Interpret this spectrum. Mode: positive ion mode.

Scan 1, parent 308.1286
mz 308.1281 intensity 100 <precursor>; mz 278.0806 intensity 27 <C17H12NO3+>; mz 252.0658 intensity 9 <C15H10NO3+>; mz 290.1165 intensity 5; mz 134.0604 intensity 4 <C8H8NO+>; mz 292.0977 intensity 3 <C18H14NO3+>; mz 275.0916 intensity 3; mz 279.0834 intensity 3; mz 205.1246 intensity 3; mz 250.0849 intensity 3; mz 240.0634 intensity 2; mz 224.1053 intensity 2; mz 291.1202 intensity 1; mz 265.0758 intensity 1; mz 293.1003 intensity 1; mz 276.1004 intensity 1; mz 120.0429 intensity 1; mz 253.0668 intensity 1
Call: Tentative composition C19H18NO3+. This scan alone may not settle the call. Estimated probability 0.84. RT = 435 s.
Possible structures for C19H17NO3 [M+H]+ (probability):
  Noracronycine, Cn1c2ccccc2c(=O)c2c(O)cc3c(c21)C=CC(C)(C)O3 (18%)
  2-[2-(2,5-dimethoxyphenyl)pyran-4-yl]-3-methylpyridine, COc1ccc(OC)c(C2=CC(c3ncccc3C)=C=CO2)c1 (4%)
  none of these (78%)

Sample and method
Organism or sample type: Citrus sinensis
Instrument: maXis 4G
Preparation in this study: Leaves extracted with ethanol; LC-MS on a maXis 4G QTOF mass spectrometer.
Method: maXis 4G LC-MS
Material: leaf
Extract: ethanol
Dataset: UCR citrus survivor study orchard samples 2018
